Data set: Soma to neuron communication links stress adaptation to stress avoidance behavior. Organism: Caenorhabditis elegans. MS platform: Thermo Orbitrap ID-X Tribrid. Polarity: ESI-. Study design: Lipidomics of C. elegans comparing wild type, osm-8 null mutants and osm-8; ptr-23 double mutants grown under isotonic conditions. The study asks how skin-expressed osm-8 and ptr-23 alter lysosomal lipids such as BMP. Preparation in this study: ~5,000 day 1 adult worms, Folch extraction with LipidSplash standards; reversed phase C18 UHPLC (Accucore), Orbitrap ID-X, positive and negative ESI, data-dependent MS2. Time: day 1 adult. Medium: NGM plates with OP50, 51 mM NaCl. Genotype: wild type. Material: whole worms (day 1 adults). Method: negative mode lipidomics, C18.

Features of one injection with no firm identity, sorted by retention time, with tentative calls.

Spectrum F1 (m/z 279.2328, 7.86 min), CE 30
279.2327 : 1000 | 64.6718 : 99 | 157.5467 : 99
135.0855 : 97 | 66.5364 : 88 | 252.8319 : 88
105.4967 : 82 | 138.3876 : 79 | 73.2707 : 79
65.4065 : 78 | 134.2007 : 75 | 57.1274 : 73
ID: Tentative composition C18H31O2-. May be an in-source fragment.

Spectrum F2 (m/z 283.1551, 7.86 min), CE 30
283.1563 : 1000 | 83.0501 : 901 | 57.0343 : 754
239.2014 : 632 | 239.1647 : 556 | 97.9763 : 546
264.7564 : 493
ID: Composition C15H23O5-; not identified further. A better scan would help confirm this. The spectrum may be mixed.
Peak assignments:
- m/z 57.0343 C3H5O-
- m/z 83.0501 C5H7O-
- m/z 239.1647 C14H23O3- (loss of CO2)
- m/z 283.1563 C15H23O5- precursor

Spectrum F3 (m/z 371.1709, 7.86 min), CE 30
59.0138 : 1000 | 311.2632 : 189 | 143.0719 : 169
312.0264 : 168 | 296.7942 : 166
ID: Tentative composition C18H27O8-. The spectrum may be mixed.
Peak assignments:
- m/z 59.0138 C2H3O2-
- m/z 143.0719 C7H11O3-

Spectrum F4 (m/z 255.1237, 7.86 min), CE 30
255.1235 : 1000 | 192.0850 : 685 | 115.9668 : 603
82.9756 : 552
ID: Tentative composition C13H19O5-. A better scan would help confirm this. The spectrum may be mixed.

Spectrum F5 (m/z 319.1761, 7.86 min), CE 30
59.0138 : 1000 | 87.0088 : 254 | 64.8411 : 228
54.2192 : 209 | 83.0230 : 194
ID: Tentative composition C15H27O7-. The spectrum may be mixed.
Peak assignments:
- m/z 59.0138 C2H3O2-
- m/z 87.0088 C3H3O3-

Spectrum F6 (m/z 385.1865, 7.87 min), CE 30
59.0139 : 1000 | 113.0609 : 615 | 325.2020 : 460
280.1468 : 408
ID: Tentative composition C19H29O8-. The spectrum may be mixed.
Peak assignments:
- m/z 59.0139 C2H3O2-
- m/z 113.0609 C6H9O2-

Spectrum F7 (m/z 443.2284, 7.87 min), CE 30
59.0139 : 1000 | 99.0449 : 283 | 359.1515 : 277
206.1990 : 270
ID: Tentative composition C22H35O9-. This ion alone may not settle the call. The spectrum may be mixed.
Peak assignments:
- m/z 59.0139 C2H3O2-
- m/z 99.0449 C5H7O2-

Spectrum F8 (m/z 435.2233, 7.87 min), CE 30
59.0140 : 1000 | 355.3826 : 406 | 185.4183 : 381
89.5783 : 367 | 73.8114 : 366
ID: Tentative composition C20H35O10-. A better scan would help confirm this. The spectrum may be mixed.

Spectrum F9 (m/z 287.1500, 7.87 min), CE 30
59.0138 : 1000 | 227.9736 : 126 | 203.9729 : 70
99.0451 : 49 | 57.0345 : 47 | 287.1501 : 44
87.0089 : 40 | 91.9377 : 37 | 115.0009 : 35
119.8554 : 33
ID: Tentative composition C14H23O6-. The spectrum may be mixed.
Peak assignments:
- m/z 57.0345 C3H5O-
- m/z 59.0138 C2H3O2-
- m/z 87.0089 C3H3O3-
- m/z 99.0451 C5H7O2- (loss of C9H16O4)
- m/z 287.1501 C14H23O6- precursor

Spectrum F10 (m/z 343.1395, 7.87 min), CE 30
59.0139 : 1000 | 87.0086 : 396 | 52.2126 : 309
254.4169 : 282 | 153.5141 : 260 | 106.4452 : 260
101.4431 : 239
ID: Composition C16H23O8-; not identified further. The spectrum may be mixed.
Peak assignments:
- m/z 59.0139 C2H3O2-
- m/z 87.0086 C3H3O3-

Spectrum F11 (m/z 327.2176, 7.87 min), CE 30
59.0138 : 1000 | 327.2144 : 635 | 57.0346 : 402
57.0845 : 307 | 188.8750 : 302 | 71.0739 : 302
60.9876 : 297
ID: Tentative composition C18H31O5-. The spectrum may be mixed.
Peak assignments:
- m/z 57.0346 C3H5O-
- m/z 59.0138 C2H3O2-
- m/z 327.2144 C18H31O5- precursor

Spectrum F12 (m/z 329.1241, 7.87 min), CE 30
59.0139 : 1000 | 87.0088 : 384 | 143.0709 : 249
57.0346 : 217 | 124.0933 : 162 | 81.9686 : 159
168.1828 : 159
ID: Tentative composition C15H21O8-. A better scan would help confirm this. The spectrum may be mixed.
Peak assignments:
- m/z 57.0346 C3H5O-
- m/z 59.0139 C2H3O2-
- m/z 87.0088 C3H3O3-
- m/z 143.0709 C7H11O3- (loss of C8H10O5)

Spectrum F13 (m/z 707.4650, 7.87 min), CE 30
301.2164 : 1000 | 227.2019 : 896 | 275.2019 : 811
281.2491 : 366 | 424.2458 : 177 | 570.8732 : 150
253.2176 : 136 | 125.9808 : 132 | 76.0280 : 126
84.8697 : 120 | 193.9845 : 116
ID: Ion C40H68O8P-, likely [M-H]- of C40H69O8P; structure open. Class: Glycerophospholipids. A better scan would help confirm this.
Peak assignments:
- m/z 227.2019 C14H27O2-
- m/z 253.2176 C16H29O2-
- m/z 275.2019 C18H27O2-
- m/z 281.2491 C18H33O2-
- m/z 301.2164 C20H29O2-
Chance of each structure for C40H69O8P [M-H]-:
- CCC=CCC=CCC=CCC=CCC=CCCCC(=O)OC(COC(=O)CCCCCCCCCCCCCC)COP(=O)(O)OCC: 10%
- CCC=CCC=CCC=CCC=CCC=CCCCC(=O)OC(COC(=O)CCCCCCCCCCCCC)COP(=O)(O)OCCC (in silico): 8%
- CCC=CCC=CCC=CCC=CCC=CCCCC(=O)OC(COC(=O)CCCCCCCCCCCCCCC)COP(=O)(O)OC: 3%
- CCC=CCC=CCC=CCC=CCCCCC(=O)OC(COC(=O)CCCCCCCC=CCCCCCCC)COP(=O)(O)OCC: 3%
- other: 76%

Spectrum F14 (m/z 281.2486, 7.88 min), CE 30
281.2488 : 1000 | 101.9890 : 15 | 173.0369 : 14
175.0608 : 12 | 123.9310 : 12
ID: Tentative composition C18H33O2-. A better scan would help confirm this.

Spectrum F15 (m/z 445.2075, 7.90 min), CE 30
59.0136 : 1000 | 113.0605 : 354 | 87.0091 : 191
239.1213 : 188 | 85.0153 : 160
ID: Tentative composition C21H33O10-. The spectrum may be mixed.
Peak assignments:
- m/z 59.0136 C2H3O2-
- m/z 87.0091 C3H3O3-
- m/z 113.0605 C6H9O2-

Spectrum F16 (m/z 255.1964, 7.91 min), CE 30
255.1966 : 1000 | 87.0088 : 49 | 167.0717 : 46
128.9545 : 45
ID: Tentative composition C15H27O3-. The spectrum may be mixed.

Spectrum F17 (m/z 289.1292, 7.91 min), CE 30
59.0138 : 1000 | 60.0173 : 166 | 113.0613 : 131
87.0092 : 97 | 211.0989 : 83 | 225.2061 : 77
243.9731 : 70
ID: Tentative composition C13H21O7-. The spectrum may be mixed.
Peak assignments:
- m/z 59.0138 C2H3O2-
- m/z 87.0092 C3H3O3-
- m/z 113.0613 C6H9O2- (loss of C7H12O5)

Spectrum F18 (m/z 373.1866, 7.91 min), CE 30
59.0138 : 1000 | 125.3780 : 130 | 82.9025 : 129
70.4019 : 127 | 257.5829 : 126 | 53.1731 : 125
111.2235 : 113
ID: Composition C18H29O8-; not identified further. A better scan would help confirm this.
Peak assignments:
- m/z 59.0138 C2H3O2-

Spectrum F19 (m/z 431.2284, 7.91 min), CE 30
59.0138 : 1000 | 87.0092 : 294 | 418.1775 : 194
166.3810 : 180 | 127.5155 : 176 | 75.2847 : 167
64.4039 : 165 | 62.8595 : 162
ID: Tentative composition C21H35O9-. The spectrum may be mixed.
Peak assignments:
- m/z 59.0138 C2H3O2-
- m/z 87.0092 C3H3O3-

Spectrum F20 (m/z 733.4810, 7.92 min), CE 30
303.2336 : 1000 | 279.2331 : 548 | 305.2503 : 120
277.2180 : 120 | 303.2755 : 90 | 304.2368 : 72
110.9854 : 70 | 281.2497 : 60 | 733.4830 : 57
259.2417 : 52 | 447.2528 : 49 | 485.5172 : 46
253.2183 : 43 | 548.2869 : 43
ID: Tentatively CCC=CCC=CCC=CCC=CCCCCCCC(=O)OC(COC(=O)CCCCCCCC=CCC=CCCCCC)COP(=O)(O)OC or a related isomer (C42H71O8P, [M-H]-). Class: Glycerophospholipids.
Peak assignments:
- m/z 110.9854 CH4O4P-
- m/z 253.2183 C16H29O2-
- m/z 277.2180 C18H29O2-
- m/z 279.2331 C18H31O2-
- m/z 303.2336 C20H31O2-
- m/z 447.2528 C22H40O7P-
- m/z 733.4830 C42H70O8P- precursor
Chance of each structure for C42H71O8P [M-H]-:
- CCC=CCC=CCC=CCC=CCCCCCCC(=O)OC(COC(=O)CCCCCCCC=CCC=CCCCCC)COP(=O)(O)OC: 29%
- CCC=CCC=CCC=CCC=CCCCCC(=O)OC(COC(=O)CCCCCCCCCC=CCC=CCCCCC)COP(=O)(O)OC: 3%
- other: 68%

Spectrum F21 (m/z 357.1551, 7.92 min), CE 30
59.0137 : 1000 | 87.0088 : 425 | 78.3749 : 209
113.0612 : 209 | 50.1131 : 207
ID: Composition C17H25O8-; not identified further. The spectrum may be mixed.
Peak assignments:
- m/z 59.0137 C2H3O2-
- m/z 87.0088 C3H3O3-
- m/z 113.0612 C6H9O2-

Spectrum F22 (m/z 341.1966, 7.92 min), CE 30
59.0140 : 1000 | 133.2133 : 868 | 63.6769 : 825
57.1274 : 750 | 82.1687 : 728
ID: Composition C18H29O6-; not identified further. A better scan would help confirm this. The spectrum may be mixed.

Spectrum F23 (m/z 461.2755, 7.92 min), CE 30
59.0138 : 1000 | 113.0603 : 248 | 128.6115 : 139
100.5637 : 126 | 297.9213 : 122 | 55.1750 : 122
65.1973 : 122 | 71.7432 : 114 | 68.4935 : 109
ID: Tentative composition C23H41O9-. This ion alone may not settle the call. The spectrum may be mixed.
Peak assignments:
- m/z 59.0138 C2H3O2-
- m/z 113.0603 C6H9O2-

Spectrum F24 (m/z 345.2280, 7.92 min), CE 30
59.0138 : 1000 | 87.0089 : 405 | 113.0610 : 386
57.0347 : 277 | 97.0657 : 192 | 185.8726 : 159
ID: Tentative composition C18H33O6-. The spectrum may be mixed.
Peak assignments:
- m/z 57.0347 C3H5O-
- m/z 59.0138 C2H3O2-
- m/z 87.0089 C3H3O3-
- m/z 97.0657 C6H9O-
- m/z 113.0610 C6H9O2-

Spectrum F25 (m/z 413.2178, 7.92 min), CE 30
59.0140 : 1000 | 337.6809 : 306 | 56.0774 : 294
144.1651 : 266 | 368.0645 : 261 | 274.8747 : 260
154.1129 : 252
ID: Tentative composition C21H33O8-. A better scan would help confirm this. Some main peaks are unassigned, so the spectrum may be mixed. The spectrum may be mixed.
